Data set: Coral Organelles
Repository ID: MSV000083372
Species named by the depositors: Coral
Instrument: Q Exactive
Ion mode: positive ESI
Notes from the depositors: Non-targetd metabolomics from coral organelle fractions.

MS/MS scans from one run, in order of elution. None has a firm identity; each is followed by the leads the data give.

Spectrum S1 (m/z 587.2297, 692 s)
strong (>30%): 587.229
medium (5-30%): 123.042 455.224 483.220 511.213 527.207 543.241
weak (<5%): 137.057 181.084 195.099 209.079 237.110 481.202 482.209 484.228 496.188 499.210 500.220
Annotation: Tentative composition C35H31N4O5+. Confidence 0.56.
Ranked candidates for C35H30N4O5 [M+H]+: C=CC1=C(C)c2cc3[nH]c(cc4nc(c5c6[nH]c(cc1n2)c(C)c6C(=O)C5C(=O)OC)C(C=CC(=O)O)=C4C)c(C)c3C=C, p=20%; C=CC1=C(C)c2cc3[nH]c(c(C=CC4OO4)c3C)c3c4nc(cc5[nH]c(cc1n2)c(C)c5C=C)C(C)=C4C(=O)C3C(=O)OC, p=3%; not listed, p=77%
Peak assignments: m/z 455.224 C31H27N4+ (C4H4O5 lost); m/z 484.228 C34H30NO2+ (CHN3O3 lost); m/z 496.188 C29H26N3O5+ (C6H5N lost); m/z 511.213 C33H27N4O2+ (C2H4O3 lost); m/z 527.207 C33H27N4O3+ (C2H4O2 lost); m/z 543.241 C34H31N4O3+ (CO2 lost); m/z 587.229 C35H31N4O5+ (precursor)

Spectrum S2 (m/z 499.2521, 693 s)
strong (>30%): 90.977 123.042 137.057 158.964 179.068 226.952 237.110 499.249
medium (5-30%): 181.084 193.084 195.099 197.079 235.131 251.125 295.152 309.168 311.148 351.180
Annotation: Tentative composition C23H40NaO10+. Confidence 0.75.
Peak assignments: m/z 137.057 C6H10NaO2+; m/z 179.068 C8H12NaO3+; m/z 181.084 C8H14NaO3+; m/z 193.084 C9H14NaO3+; m/z 195.099 C9H16NaO3+; m/z 197.079 C8H14NaO4+; m/z 235.131 C12H20NaO3+; m/z 237.110 C11H18NaO4+; m/z 251.125 C12H20NaO4+; m/z 295.152 C14H24NaO5+; m/z 309.168 C15H26NaO5+ (C8H14O5 lost); m/z 311.148 C16H23O6+ (C7H17NaO4 lost); m/z 499.249 C23H40NaO10+ (precursor)

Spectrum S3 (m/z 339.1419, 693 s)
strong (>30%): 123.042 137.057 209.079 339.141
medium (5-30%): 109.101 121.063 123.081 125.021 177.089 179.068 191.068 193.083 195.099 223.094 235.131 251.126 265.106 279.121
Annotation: Likely formula C15H24O7 ([M+Na]+, ion C15H24NaO7+). Confidence 0.90.
Peak assignments: m/z 109.101 C8H13+; m/z 121.063 C6H10NaO+; m/z 125.021 C4H6NaO3+; m/z 137.057 C6H10NaO2+; m/z 177.089 C9H14NaO2+ (C6H10O5 lost); m/z 179.068 C8H12NaO3+ (C7H12O4 lost); m/z 191.068 C9H12NaO3+ (C6H12O4 lost); m/z 193.083 C9H14NaO3+ (C6H10O4 lost); m/z 195.099 C9H16NaO3+ (C6H8O4 lost); m/z 209.079 C9H14NaO4+ (C6H10O3 lost); m/z 223.094 C10H16NaO4+ (C5H8O3 lost); m/z 235.131 C12H20NaO3+ (C3H4O4 lost); m/z 251.126 C12H20NaO4+ (C3H4O3 lost); m/z 265.106 C12H18NaO5+ (C3H6O2 lost); m/z 279.121 C13H20NaO5+ (C2H4O2 lost); m/z 339.141 C15H24NaO7+ (precursor)
